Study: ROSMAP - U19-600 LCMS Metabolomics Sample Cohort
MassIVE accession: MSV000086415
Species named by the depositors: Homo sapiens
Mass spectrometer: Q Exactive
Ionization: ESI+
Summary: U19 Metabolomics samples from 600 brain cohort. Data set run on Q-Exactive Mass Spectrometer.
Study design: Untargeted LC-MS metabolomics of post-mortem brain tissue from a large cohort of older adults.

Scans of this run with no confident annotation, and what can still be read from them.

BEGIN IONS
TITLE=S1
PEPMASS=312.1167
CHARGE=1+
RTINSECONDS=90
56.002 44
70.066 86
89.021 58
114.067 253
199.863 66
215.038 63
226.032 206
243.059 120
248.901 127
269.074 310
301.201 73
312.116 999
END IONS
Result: Ion C17H18N3OS+, likely [M+H]+ of C17H17N3OS; structure open. Confidence 0.74.
Assigned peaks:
  m/z 70.066 C4H8N+
  m/z 114.067 C4H8N3O+
  m/z 226.032 C13H8NOS+
  m/z 243.059 C13H11N2OS+
  m/z 269.074 C15H13N2OS+
  m/z 312.116 precursor
Chance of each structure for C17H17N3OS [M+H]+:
  0.46 6-piperazin-1-ylbenzo[b][1,4]benzothiazepin-2-ol, Oc1ccc2c(c1)Sc1ccccc1C(N1CCNCC1)=N2
  0.07 6-piperazin-1-ylbenzo[b][1,4]benzothiazepine 11-oxide, O=S1c2ccccc2N=C(N2CCNCC2)c2ccccc21
  0.47 other

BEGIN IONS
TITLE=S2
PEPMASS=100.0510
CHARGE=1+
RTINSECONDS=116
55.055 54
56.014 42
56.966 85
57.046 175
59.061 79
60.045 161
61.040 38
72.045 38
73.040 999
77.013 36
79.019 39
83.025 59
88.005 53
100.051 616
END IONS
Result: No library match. No confident formula. Losses from the precursor: HCN to 73.040, HNCO to 57.046. Fragments with one fitting formula: 83.025 C3H3N2O+.

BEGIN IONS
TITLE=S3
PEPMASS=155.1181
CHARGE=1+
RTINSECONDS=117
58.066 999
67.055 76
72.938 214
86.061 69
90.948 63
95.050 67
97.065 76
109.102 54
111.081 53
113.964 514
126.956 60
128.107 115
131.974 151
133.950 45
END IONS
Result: Ion C8H15N2O+, likely [M+H]+ of C8H14N2O; structure open. Confidence 0.77.
Assigned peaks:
  m/z 58.066 C3H8N+
  m/z 67.055 C5H7+
  m/z 86.061 C4H8NO+
  m/z 95.050 C6H7O+
  m/z 97.065 C6H9O+
  m/z 111.081 C7H11O+
  m/z 128.107 C7H14NO+
Chance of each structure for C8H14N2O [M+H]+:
  0.09 N-(2-cyanopropan-2-yl)-2-methylpropanamide, CC(C)C(=O)NC(C)(C)C#N
  0.07 N-(1-cyanopropyl)butanamide, CCCC(=O)NC(C#N)CC
  0.06 N-(1-cyanopropyl)-2-methylpropanamide, CCC(C#N)NC(=O)C(C)C
  0.78 other

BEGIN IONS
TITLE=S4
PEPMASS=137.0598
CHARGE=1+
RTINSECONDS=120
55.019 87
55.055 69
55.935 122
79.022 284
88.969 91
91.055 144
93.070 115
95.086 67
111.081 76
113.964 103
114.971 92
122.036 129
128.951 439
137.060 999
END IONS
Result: Composition C8H9O2+; not identified further. May be an in-source fragment.

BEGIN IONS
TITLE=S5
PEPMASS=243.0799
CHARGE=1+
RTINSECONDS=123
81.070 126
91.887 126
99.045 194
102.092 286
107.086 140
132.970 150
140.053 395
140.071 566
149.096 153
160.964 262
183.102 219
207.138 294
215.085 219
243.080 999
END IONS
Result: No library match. No confident formula. Losses from the precursor: CO to 215.085. Fragments with one fitting formula: 149.096 C10H13O+, 140.071 C7H10NO2+, 107.086 C8H11+, 102.092 C5H12NO+, 99.045 C5H7O2+, 81.070 C6H9+.

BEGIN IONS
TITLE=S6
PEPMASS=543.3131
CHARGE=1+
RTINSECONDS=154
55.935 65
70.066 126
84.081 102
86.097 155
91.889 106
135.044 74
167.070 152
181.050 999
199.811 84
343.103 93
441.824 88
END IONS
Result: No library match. No confident formula. Fragments with one fitting formula: 86.097 C5H12N+, 84.081 C5H10N+.

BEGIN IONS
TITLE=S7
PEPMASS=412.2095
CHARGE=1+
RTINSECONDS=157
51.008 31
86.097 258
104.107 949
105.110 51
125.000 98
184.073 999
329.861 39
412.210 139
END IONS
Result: A weak lead: LPC 9:1;O, C17H34NO8P, [M+H]+. Confidence 0.74.
Assigned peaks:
  m/z 86.097 C5H12N+
  m/z 104.107 C5H14NO+
  m/z 125.000 C2H6O4P+
  m/z 184.073 C5H15NO4P+
  m/z 412.210 precursor

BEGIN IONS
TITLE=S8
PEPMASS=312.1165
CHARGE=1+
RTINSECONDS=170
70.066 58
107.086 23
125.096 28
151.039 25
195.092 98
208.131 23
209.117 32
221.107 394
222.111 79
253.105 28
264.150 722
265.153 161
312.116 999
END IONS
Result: [M+H]+ of C17H17N3OS, probably 6-piperazin-1-ylbenzo[b][1,4]benzothiazepine 11-oxide, O=S1c2ccccc2N=C(N2CCNCC2)c2ccccc21. Likely class: Benzothiazepines. Confidence 0.74.
Assigned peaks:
  m/z 70.066 C4H8N+
  m/z 195.092 C13H11N2+
  m/z 221.107 C15H13N2+
  m/z 264.150 C17H18N3+
  m/z 312.116 precursor
Chance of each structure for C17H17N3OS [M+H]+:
  0.74 6-piperazin-1-ylbenzo[b][1,4]benzothiazepine 11-oxide, O=S1c2ccccc2N=C(N2CCNCC2)c2ccccc21
  0.26 other

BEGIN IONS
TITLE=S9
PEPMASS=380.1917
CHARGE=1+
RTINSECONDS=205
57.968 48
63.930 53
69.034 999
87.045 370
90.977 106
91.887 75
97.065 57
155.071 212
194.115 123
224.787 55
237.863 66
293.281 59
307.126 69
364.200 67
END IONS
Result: [M+NH4]+ of C16H26O9, probably CC(O)CC(=O)OC(C)CC(=O)OC(C)CC(=O)OC(C)CC(=O)O. Likely class: Carboxylic acids and derivatives. A better scan would help confirm this. Confidence 0.73.
Assigned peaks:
  m/z 69.034 C4H5O+
  m/z 87.045 C4H7O2+
  m/z 97.065 C6H9O+
  m/z 155.071 C8H11O3+
Chance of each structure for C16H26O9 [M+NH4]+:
  0.73 CC(O)CC(=O)OC(C)CC(=O)OC(C)CC(=O)OC(C)CC(=O)O
  0.27 other

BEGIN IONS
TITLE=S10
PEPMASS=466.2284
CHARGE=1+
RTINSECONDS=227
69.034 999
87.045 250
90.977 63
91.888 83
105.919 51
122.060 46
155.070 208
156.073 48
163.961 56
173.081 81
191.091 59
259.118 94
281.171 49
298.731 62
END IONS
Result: [M+NH4]+ of C20H32O11; best candidate, uncertain: CC(O)CC(=O)OC(C)CC(=O)OC(C)CC(=O)OC(C)CC(=O)OC(C)CC(=O)O. Confidence 0.63.
Assigned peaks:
  m/z 69.034 C4H5O+
  m/z 87.045 C4H7O2+
  m/z 155.070 C8H11O3+
  m/z 173.081 C8H13O4+
  m/z 191.091 C8H15O5+
  m/z 259.118 C12H19O6+
Chance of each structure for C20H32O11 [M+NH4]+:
  0.63 CC(O)CC(=O)OC(C)CC(=O)OC(C)CC(=O)OC(C)CC(=O)OC(C)CC(=O)O
  0.37 other

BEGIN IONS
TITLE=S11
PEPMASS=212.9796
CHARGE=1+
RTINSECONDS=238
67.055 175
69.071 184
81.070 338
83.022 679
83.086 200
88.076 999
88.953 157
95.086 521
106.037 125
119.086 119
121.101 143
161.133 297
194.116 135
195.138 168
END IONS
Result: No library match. No confident formula.

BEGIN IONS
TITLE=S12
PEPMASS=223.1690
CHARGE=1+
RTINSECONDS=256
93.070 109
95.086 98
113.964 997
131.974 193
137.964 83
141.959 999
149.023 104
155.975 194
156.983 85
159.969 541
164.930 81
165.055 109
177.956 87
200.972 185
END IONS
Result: Ion C14H23O2+, likely [M+H]+ of C14H22O2; structure open. Much of the strong signal is not assigned to this ion.

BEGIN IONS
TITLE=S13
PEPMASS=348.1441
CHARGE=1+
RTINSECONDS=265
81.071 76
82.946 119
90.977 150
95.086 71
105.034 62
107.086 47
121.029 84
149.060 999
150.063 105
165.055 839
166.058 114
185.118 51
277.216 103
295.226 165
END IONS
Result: Ion formula probably C18H22NO6+. A better scan would help confirm this. Confidence 0.75.
Assigned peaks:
  m/z 81.071 C6H9+
  m/z 95.086 C7H11+
  m/z 105.034 C7H5O+
  m/z 107.086 C8H11+
  m/z 121.029 C7H5O2+
  m/z 149.060 C9H9O2+
  m/z 165.055 C9H9O3+
  m/z 185.118 C10H17O3+

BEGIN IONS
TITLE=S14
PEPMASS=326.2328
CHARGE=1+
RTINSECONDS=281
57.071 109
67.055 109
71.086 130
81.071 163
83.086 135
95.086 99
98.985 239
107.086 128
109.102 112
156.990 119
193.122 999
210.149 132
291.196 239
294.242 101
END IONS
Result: Ion C18H32NO4+, likely [M+NH4]+ of C18H28O4; structure open. Confidence 0.84.
Assigned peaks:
  m/z 57.071 C4H9+
  m/z 67.055 C5H7+
  m/z 71.086 C5H11+
  m/z 81.071 C6H9+
  m/z 83.086 C6H11+
  m/z 95.086 C7H11+
  m/z 107.086 C8H11+
  m/z 109.102 C8H13+
  m/z 193.122 C12H17O2+
  m/z 210.149 C12H20NO2+
  m/z 291.196 C18H27O3+
Chance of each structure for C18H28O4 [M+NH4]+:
  0.05 CCC(C)(C)C(=O)OC12CC3(C)CC(CC(C)(C3)C1)C(=O)O2
  0.05 CCC(C)(C)C(=O)OC12CC3CC(C)(CC(C)(C1)OC3=O)C2
  0.04 CCC(C)(C)C(=O)OC12CC3CC(C)(C1)CC(C)(C2)C(=O)O3
  0.86 other

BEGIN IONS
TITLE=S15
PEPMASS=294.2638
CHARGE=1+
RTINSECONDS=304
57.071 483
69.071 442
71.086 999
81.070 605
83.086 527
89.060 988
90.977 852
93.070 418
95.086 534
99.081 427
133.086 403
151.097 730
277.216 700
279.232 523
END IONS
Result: Ion C15H36NO4+, likely [M+NH4]+ of C15H32O4; structure open. Confidence 0.87.
Assigned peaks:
  m/z 57.071 C4H9+
  m/z 69.071 C5H9+
  m/z 71.086 C5H11+
  m/z 81.070 C6H9+
  m/z 83.086 C6H11+
  m/z 93.070 C7H9+
  m/z 95.086 C7H11+
  m/z 99.081 C6H11O+
  m/z 151.097 C6H15O4+
Chance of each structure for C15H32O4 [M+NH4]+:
  0.39 2-[2-(2-nonoxyethoxy)ethoxy]ethanol, CCCCCCCCCOCCOCCOCCO
  0.05 2-[2-[2-(7-methyloctoxy)ethoxy]ethoxy]ethanol, CC(C)CCCCCCOCCOCCOCCO
  0.04 2-[2-[2-(6-methyloctoxy)ethoxy]ethoxy]ethanol, CCC(C)CCCCCOCCOCCOCCO
  0.52 other

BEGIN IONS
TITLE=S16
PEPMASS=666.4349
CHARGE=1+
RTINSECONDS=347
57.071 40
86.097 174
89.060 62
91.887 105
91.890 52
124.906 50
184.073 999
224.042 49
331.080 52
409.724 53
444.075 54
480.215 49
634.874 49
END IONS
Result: Ion formula probably C33H65NO10P+. Likely class: Glycerophospholipids. Confidence 0.61.
Assigned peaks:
  m/z 86.097 C5H12N+
  m/z 89.060 C4H9O2+
  m/z 184.073 C5H15NO4P+
  m/z 331.080 C10H20O10P+

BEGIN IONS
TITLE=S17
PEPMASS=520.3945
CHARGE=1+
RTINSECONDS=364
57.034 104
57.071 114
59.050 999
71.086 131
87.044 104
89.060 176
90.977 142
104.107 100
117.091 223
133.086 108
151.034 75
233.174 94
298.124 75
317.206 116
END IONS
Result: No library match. No confident formula. Fragments with one fitting formula: 133.086 C6H13O3+, 117.091 C6H13O2+, 104.107 C5H14NO+, 89.060 C4H9O2+, 87.044 C4H7O2+, 71.086 C5H11+.

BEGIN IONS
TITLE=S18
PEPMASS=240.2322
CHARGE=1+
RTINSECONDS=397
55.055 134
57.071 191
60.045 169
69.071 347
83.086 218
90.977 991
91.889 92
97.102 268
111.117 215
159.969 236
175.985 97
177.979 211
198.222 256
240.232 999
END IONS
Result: Composition C15H30NO+; not identified further. Confidence 1.00.
Assigned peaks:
  m/z 55.055 C4H7+
  m/z 57.071 C4H9+
  m/z 60.045 C2H6NO+
  m/z 69.071 C5H9+
  m/z 83.086 C6H11+
  m/z 97.102 C7H13+
  m/z 111.117 C8H15+
  m/z 198.222 C13H28N+
  m/z 240.232 precursor

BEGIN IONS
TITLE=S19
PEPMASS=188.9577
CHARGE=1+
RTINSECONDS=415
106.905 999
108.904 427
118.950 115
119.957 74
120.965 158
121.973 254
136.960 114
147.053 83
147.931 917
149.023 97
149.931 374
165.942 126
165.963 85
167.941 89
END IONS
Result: Reads as inorganic or metal-containing ion. Confidence 0.80.

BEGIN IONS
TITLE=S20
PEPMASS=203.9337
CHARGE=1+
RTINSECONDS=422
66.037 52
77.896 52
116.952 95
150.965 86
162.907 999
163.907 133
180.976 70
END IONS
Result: Reads as inorganic or metal-containing ion. Confidence 0.80.

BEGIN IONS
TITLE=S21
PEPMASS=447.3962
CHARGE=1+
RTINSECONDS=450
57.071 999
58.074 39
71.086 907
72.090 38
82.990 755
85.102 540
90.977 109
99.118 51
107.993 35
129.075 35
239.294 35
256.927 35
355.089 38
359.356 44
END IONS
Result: Ion C26H56O3P+, likely [M+H]+ of C26H55O3P; structure open. Confidence 0.88.
Assigned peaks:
  m/z 57.071 C4H9+
  m/z 71.086 C5H11+
  m/z 82.990 H4O3P+
  m/z 85.102 C6H13+
  m/z 99.118 C7H15+
Chance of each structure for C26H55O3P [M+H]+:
  0.30 ditridecyl hydrogen phosphite, CCCCCCCCCCCCCOP(O)OCCCCCCCCCCCCC
  0.07 bis(11-methyldodecyl) hydrogen phosphite, CC(C)CCCCCCCCCCOP(O)OCCCCCCCCCCC(C)C
  0.04 octyl bis(3,5,5-trimethylhexyl) phosphite, CCCCCCCCOP(OCCC(C)CC(C)(C)C)OCCC(C)CC(C)(C)C
  0.04 decyl dioctyl phosphite, CCCCCCCCCCOP(OCCCCCCCC)OCCCCCCCC
  0.03 CC(C)CCCCCCCOP(OCCCCCC(C)C)OCCCCCC(C)C (in silico)
  0.52 other

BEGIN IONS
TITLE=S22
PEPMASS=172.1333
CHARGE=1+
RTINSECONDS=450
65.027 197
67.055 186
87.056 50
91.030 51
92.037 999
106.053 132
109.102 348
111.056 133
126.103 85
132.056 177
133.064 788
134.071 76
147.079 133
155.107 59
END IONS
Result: Ion C9H18NO2+, likely [M+NH4]+ of C9H14O2; structure open. Much of the strong signal is not assigned to this ion.

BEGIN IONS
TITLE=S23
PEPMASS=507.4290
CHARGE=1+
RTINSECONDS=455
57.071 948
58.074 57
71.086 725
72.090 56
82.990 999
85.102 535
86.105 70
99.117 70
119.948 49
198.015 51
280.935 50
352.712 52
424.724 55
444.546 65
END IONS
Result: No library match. No confident formula. Fragments with one fitting formula: 99.117 C7H15+, 85.102 C6H13+.

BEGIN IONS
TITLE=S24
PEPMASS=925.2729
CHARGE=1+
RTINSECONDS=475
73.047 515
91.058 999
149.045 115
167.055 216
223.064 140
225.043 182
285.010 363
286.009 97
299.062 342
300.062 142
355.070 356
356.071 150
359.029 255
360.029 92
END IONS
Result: Reads as siloxane background ion. Confidence 0.95.

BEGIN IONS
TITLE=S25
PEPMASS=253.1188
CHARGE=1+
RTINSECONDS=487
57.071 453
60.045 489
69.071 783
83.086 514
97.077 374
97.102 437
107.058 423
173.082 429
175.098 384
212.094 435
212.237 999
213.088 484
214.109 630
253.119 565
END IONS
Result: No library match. No confident formula. Fragments with one fitting formula: 173.082 C9H9N4+, 97.102 C7H13+, 97.077 C5H9N2+, 83.086 C6H11+.

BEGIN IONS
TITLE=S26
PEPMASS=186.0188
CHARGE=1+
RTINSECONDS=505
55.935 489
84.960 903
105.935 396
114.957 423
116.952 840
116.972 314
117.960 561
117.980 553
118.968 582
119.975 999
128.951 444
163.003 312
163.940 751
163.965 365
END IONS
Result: Reads as inorganic or metal-containing ion. Confidence 0.80.

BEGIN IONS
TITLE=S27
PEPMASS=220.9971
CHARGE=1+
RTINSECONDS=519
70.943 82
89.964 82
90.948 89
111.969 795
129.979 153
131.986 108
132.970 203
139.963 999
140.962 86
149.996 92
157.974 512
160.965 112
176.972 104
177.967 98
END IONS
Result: Reads as inorganic or metal-containing ion. Confidence 0.80.

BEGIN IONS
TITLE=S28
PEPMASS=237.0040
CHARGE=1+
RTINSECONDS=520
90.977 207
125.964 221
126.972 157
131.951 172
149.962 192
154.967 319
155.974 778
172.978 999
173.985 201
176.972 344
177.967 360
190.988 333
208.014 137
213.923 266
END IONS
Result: Reads as inorganic or metal-containing ion. Confidence 0.80.
